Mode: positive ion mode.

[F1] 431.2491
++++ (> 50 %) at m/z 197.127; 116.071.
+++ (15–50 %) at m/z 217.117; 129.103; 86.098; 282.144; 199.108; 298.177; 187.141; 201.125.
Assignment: C19H35N4O7+; most likely C19H34N4O7 as [M+H]+. No structure assigned. Estimated probability 0.96. RT 4.0 min.
Assigned peaks: m/z 298.177 C14H24N3O4+; m/z 282.144 C13H20N3O4+; m/z 217.117 C9H17N2O4+; m/z 199.108 C9H15N2O3+; m/z 116.071 C5H10NO2+
Structure candidates for C19H34N4O7 [M+H]+, most likely first: 7% CC(C)CC(N)C(=O)NC(C(=O)NC(C(=O)N1CCCC1C(=O)O)C(C)O)C(C)O (in silico); 4% CCC(C)C(N)C(=O)NC(C(=O)NC(C(=O)N1CCCC1C(=O)O)C(C)O)C(C)O (in silico); 89% other

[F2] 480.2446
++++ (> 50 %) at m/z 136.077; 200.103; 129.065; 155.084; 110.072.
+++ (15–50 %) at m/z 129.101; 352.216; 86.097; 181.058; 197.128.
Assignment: Tentative composition C22H34N5O7+. Estimated probability 0.80. RT 4.0 min.
Assigned peaks: m/z 200.103 C8H14N3O3+; m/z 197.128 C10H17N2O2+; m/z 136.077 C8H10NO+; m/z 129.065 C5H9N2O2+; m/z 110.072 C5H8N3+

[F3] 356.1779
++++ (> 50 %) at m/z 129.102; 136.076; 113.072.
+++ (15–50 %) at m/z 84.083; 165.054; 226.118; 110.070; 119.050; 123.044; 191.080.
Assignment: By mass alone: 136.076 C8H10NO+, 113.072 C5H9N2O+, 110.070 C5H8N3+. Commonly read as 136.076 (tyrosine immonium), 110.070 (histidine immonium), though other structures fit. RT 4.1 min.

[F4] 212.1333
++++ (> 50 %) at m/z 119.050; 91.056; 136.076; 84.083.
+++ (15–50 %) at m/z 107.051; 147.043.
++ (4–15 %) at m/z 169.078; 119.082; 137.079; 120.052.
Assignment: No annotation. RT 4.1 min.

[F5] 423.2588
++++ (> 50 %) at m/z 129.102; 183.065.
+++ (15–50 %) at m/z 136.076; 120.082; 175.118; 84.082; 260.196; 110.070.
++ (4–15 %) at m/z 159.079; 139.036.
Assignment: Tentative composition C21H35N4O5+. Estimated probability 0.55. RT 4.2 min.
Assigned peaks: m/z 260.196 C12H26N3O3+; m/z 183.065 C9H11O4+; m/z 175.118 C6H15N4O2+; m/z 159.079 C9H9N3+•; m/z 136.076 C8H10NO+
Structure candidates for C21H34N4O5 [M+H]+, most likely first: 5% Tyr-Lys-Ile, CCC(C)C(NC(=O)C(CCCCN)NC(=O)C(N)Cc1ccc(O)cc1)C(=O)O; 4% tyrosylleucyllysine, CC(C)CC(NC(=O)C(N)Cc1ccc(O)cc1)C(=O)NC(CCCCN)C(=O)O; 4% tyrosylisoleucyllysine, CCC(C)C(NC(=O)C(N)Cc1ccc(O)cc1)C(=O)NC(CCCCN)C(=O)O; 87% other

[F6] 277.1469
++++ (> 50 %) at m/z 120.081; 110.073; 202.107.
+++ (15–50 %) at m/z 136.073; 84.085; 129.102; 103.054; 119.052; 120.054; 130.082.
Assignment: By mass alone: 103.054 C8H7+. RT 4.2 min.

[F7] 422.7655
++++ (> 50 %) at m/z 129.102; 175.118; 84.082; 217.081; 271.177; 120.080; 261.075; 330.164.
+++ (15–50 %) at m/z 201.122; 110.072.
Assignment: Unknown. RT 4.2 min.

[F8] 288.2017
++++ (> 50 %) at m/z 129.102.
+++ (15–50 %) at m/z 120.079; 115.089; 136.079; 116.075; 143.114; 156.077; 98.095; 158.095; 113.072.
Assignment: No annotation. RT 4.2 min.

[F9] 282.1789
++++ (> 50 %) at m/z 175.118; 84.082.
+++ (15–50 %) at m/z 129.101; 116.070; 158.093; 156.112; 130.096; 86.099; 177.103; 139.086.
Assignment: By mass alone: 116.070 C5H10NO2+. RT 4.2 min.

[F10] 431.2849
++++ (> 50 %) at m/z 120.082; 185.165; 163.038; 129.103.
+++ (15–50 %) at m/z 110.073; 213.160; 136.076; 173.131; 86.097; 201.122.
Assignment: By mass alone: 136.076 C8H10NO+. Commonly read as 136.076 (tyrosine immonium), though other structures fit. RT 4.3 min.

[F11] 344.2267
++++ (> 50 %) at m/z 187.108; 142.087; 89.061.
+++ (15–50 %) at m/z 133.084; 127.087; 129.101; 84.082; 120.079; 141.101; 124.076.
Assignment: Tentative composition C14H34NO8+. This spectrum alone may not be enough to confirm it. Some main peaks are unassigned, so the spectrum may be mixed. RT 4.3 min.

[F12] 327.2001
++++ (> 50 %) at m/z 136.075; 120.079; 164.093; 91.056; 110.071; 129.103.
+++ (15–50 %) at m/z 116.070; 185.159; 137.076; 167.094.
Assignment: Unknown. RT 4.3 min.

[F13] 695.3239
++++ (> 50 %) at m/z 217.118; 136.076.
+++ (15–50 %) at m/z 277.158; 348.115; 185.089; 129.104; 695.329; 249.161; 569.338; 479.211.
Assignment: By mass alone: 136.076 C8H10NO+. Commonly read as 136.076 (tyrosine immonium), though other structures fit. RT 4.3 min.

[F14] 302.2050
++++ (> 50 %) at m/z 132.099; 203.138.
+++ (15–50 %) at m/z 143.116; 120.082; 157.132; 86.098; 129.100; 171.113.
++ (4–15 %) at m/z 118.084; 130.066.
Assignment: Unassigned. RT 4.3 min.

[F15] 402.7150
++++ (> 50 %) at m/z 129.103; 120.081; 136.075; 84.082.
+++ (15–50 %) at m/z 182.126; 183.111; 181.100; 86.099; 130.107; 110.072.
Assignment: Unassigned. RT 4.3 min.

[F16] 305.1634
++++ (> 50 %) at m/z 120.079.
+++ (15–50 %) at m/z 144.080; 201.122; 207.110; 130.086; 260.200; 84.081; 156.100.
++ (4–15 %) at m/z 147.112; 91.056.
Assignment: By mass alone: 147.112 C6H15N2O2+, 144.080 C10H10N+, 84.081 C5H10N+. Commonly read as 84.081 (lysine or pipecolate immonium), though other structures fit. RT 4.4 min.

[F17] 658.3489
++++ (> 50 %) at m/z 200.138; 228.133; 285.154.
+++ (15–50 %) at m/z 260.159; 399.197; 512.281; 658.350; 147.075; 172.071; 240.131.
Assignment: By mass alone: 172.071 C6H10N3O3+. RT 4.4 min.

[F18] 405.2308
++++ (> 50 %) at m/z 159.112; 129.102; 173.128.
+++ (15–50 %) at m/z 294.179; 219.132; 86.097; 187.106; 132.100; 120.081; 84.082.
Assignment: By mass alone: 86.097 C5H12N+. Commonly read as 86.097 (leucine or isoleucine immonium), though other structures fit. RT 4.4 min.

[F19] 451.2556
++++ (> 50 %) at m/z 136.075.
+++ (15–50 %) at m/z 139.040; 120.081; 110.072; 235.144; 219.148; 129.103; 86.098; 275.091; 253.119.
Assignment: C22H35N4O6+; most likely C22H34N4O6 as [M+H]+. No structure assigned. Likely class: Polypeptides. This scan alone may not settle the call. Estimated probability 0.87. RT 4.5 min.
Assigned peaks: m/z 275.091 C15H15O5+; m/z 253.119 C12H17N2O4+; m/z 235.144 C13H19N2O2+; m/z 219.148 C13H19N2O+; m/z 136.075 C8H10NO+; m/z 110.072 C5H8N3+
Structure candidates for C22H34N4O6 [M+H]+, most likely first: 11% CC(C)C(NC(=O)C(N)Cc1ccccc1)C(=O)NC(C(=O)NC(CO)C(=O)O)C(C)C (in silico); 89% other

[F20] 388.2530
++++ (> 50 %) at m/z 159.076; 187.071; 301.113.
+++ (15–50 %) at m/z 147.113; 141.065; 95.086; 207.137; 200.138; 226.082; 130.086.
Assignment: By mass alone: 159.076 C6H11N2O3+, 147.113 C6H15N2O2+, 95.086 C7H11+. RT 4.5 min.

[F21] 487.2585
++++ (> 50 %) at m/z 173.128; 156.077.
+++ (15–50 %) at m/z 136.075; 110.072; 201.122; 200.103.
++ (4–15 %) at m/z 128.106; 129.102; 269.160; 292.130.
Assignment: By mass alone: 156.077 C6H10N3O2+. RT 4.5 min.

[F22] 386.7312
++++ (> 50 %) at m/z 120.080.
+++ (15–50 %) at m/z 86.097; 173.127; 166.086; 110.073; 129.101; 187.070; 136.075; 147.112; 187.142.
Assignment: By mass alone: 147.112 C6H15N2O2+, 86.097 C5H12N+. Commonly read as 86.097 (leucine or isoleucine immonium), though other structures fit. RT 4.5 min.

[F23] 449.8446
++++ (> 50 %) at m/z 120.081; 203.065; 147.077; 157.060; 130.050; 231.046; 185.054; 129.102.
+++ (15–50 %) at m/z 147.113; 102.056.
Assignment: By mass alone: 157.060 C6H9N2O3+, 147.077 C5H11N2O3+, 130.050 C5H8NO3+, 102.056 C4H8NO2+. RT 4.5 min.

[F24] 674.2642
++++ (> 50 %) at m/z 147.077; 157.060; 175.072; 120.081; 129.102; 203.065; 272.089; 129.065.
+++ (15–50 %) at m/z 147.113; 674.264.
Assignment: By mass alone: 157.060 C6H9N2O3+, 147.077 C5H11N2O3+, 129.065 C5H9N2O2+. RT 4.5 min.

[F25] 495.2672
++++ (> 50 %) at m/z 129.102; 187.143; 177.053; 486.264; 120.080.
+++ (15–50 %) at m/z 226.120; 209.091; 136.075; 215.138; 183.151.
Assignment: Unassigned. RT 4.5 min.

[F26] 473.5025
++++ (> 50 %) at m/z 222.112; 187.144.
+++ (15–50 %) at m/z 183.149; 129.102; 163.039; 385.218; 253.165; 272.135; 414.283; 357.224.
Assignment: Unknown. RT 4.6 min.

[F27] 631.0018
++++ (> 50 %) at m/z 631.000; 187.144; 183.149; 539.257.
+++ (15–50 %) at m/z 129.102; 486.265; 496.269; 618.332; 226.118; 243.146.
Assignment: No annotation. RT 4.6 min.

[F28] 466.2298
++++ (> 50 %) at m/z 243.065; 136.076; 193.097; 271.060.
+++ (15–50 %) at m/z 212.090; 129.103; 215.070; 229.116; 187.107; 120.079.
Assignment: C21H32N5O7+; most likely C21H31N5O7 as [M+H]+. No structure assigned. Likely class: Polypeptides. This scan alone may not settle the call. Estimated probability 0.90. RT 4.6 min.
Assigned peaks: m/z 243.065 C14H11O4+; m/z 229.116 C8H15N5O3+•; m/z 215.070 C13H11O3+; m/z 193.097 C10H13N2O2+; m/z 187.107 C8H15N2O3+; m/z 136.076 C8H10NO+

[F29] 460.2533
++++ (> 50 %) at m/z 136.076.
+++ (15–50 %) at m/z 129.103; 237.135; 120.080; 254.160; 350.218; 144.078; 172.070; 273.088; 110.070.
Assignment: By mass alone: 136.076 C8H10NO+, 110.070 C5H8N3+. Commonly read as 136.076 (tyrosine immonium), 110.070 (histidine immonium), though other structures fit. RT 4.7 min.

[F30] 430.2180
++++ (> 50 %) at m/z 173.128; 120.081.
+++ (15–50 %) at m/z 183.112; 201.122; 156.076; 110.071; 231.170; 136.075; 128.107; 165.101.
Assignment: By mass alone: 156.076 C6H10N3O2+, 110.071 C5H8N3+. Commonly read as 110.071 (histidine immonium), though other structures fit. Formula candidates: C19H32N3O8+ (score 0.30, explains 86%). RT 4.7 min.

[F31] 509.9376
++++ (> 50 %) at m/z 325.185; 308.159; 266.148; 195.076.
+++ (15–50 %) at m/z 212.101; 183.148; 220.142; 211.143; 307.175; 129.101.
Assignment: No confident match or formula. RT 4.7 min.

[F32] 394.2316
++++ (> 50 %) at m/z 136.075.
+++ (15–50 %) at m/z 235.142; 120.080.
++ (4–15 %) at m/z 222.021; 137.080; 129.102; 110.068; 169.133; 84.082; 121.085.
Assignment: Tentative composition C20H32N3O5+. Estimated probability 0.56. RT 4.7 min.
Assigned peaks: m/z 169.133 C9H17N2O+; m/z 136.075 C8H10NO+; m/z 84.082 C5H10N+
Structure candidates for C20H31N3O5 [M+H]+, most likely first: 9% Tyr-Val-Ile, CCC(C)C(NC(=O)C(NC(=O)C(N)Cc1ccc(O)cc1)C(C)C)C(=O)O; 7% Val-Tyr-Ile, CCC(C)C(NC(=O)C(Cc1ccc(O)cc1)NC(=O)C(N)C(C)C)C(=O)O; 7% Tyr-Val-Leu, CC(C)CC(NC(=O)C(NC(=O)C(N)Cc1ccc(O)cc1)C(C)C)C(=O)O; 5% Tyr-Ile-Val, CCC(C)C(NC(=O)C(N)Cc1ccc(O)cc1)C(=O)NC(C(=O)O)C(C)C; 4% Tyr-Leu-Val, CC(C)CC(NC(=O)C(N)Cc1ccc(O)cc1)C(=O)NC(C(=O)O)C(C)C; 68% other

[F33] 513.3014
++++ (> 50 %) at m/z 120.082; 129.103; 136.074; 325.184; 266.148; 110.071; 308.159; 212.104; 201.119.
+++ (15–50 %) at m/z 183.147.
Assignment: C23H41N6O7+; most likely C23H40N6O7 as [M+H]+. No structure assigned. This scan alone may not settle the call. Estimated probability 0.91. RT 4.7 min.
Assigned peaks: m/z 136.074 C6H8N4+•; m/z 110.071 C5H8N3+

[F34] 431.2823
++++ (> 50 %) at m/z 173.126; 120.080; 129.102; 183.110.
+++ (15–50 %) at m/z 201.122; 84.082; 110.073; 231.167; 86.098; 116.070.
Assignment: By mass alone: 116.070 C5H10NO2+, 84.082 C5H10N+. Commonly read as 84.082 (lysine or pipecolate immonium), though other structures fit. RT 4.8 min.

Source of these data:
Sample origin: Solanum tuberosum
Mass spectrometer: maXis Impact
Treatment: Baked
Flesh color: Red
Material: potato tuber
Strain: All Red
Method: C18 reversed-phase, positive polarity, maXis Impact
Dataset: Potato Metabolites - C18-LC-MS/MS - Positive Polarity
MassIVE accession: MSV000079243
